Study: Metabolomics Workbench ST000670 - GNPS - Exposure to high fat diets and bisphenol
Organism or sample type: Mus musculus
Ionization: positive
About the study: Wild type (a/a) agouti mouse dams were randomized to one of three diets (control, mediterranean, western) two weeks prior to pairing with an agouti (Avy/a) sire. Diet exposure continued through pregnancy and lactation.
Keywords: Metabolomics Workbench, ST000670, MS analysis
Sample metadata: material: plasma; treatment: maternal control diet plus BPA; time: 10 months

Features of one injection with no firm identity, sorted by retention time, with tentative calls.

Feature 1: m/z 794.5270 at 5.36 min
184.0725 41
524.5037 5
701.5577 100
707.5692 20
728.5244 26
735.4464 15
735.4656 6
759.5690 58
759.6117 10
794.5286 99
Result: Tentative composition C42H78NNaO9P+. This ion alone may not settle the call.

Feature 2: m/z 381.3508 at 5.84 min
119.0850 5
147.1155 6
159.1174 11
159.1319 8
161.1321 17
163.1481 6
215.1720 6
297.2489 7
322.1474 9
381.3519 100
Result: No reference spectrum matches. No confident formula. Small ions: 163.1481 C12H19+, 161.1321 C12H17+, 159.1174 C12H15+.

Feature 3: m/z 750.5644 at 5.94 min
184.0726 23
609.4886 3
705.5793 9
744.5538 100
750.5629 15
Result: Tentative composition C40H81NO9P+. Some main peaks are unassigned, so the spectrum may be mixed.

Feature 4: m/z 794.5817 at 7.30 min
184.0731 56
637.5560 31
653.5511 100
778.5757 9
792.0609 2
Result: Tentative composition C44H86KNO6P+. This ion alone may not settle the call.

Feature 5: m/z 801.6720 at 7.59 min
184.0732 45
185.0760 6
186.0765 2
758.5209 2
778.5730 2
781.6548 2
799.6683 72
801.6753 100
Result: Tentatively the lipid SM 41:2;O2 (C46H91N2O6P, [M+H]+). What was isolated is the M+2 isotope of that ion.

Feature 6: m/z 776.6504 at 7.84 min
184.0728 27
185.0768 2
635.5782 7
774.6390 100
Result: Main product ions: 635.5782 C37H80O5P+, 184.0728 C5H15NO4P+. Tentative composition C44H91NO7P+.

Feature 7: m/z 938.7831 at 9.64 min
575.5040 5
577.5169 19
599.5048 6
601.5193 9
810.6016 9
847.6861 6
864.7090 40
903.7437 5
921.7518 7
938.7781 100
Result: Tentative composition C57H105NNaO7+. This ion alone may not settle the call.

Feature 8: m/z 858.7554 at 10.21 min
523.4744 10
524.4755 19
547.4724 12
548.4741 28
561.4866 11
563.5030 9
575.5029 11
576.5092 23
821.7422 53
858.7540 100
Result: Main product ions: 575.5029 C37H67O4+, 561.4866 C36H65O4+, 547.4724 C35H63O4+. Composition C54H100NO6+; not identified further. Class: Glycerolipids.

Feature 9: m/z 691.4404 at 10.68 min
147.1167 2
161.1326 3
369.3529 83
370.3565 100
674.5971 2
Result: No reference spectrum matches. Ranked ion formulas (unconfirmed): C37H64NaO10+ (score 0.09, explains 90%).

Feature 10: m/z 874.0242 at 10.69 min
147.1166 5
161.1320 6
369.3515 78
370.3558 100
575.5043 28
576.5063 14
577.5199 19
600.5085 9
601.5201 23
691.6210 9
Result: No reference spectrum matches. No confident formula. Small ions: 161.1320 C12H17+, 147.1166 C11H15+.

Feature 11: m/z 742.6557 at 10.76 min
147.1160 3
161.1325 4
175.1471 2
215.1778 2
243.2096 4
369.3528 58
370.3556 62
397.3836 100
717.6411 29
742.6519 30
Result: Fragment formulas: 397.3836 C29H49+, 369.3528 C27H45+, 243.2096 C18H27+, 161.1325 C12H17+. Tentative composition C51H84NO2+.

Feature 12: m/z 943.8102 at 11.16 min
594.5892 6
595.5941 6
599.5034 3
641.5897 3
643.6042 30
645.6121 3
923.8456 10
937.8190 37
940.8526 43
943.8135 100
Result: Composition C61H108NaO5+; not identified further. This ion alone may not settle the call.

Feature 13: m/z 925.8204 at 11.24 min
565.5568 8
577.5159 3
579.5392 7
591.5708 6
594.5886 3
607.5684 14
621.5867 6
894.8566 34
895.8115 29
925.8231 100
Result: Peaks explained: 895.8115 C57H108NaO5+, 579.5392 C37H71O4+, 565.5568 C37H73O3+. Tentative composition C58H110NaO6+.

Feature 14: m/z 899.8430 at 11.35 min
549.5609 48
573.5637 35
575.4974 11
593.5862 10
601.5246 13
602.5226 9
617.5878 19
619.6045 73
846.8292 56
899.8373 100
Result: Main product ions: 619.6045 C41H79O3+, 617.5878 C41H77O3+, 573.5637 C39H73O2+, 549.5609 C37H73O2+. Tentative composition C59H111O5+. Class: Glycerolipids.

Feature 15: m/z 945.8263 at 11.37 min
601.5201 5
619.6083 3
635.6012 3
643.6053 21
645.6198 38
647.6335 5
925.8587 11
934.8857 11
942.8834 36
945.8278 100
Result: Tentative composition C61H110NaO5+.

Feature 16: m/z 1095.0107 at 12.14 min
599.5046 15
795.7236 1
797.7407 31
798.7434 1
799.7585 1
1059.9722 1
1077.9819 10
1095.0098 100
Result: Fragments: 1077.9819 C71H129O6+, 797.7407 C53H97O4+, 795.7236 C53H95O4+. Tentative composition C71H132NO6+.

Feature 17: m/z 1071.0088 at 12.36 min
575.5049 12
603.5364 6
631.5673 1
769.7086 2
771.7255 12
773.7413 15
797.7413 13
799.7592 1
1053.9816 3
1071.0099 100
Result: Main product ions: 797.7413 C53H97O4+, 773.7413 C51H97O4+. Tentative composition C69H132NO6+.

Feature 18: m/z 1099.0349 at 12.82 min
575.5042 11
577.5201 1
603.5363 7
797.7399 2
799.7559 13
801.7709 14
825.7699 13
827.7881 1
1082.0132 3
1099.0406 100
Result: Peaks explained: 825.7699 C55H101O4+, 801.7709 C53H101O4+, 799.7559 C53H99O4+. Tentative composition C71H136NO6+.

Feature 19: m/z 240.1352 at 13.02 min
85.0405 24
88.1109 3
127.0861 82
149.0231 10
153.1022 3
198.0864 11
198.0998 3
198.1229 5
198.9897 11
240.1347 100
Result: Fragments: 127.0861 C6H11N2O+, 85.0405 C3H5N2O+. Tentative composition C11H18N3O3+.

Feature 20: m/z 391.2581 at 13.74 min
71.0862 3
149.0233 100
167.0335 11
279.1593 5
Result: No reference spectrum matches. Ranked ion formulas (unconfirmed): C22H35N2O4+ (score 0.21, explains 94%).

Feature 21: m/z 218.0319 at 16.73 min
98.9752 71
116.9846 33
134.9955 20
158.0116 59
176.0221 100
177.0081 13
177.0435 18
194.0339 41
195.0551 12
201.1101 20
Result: Likely metal adduct ion.
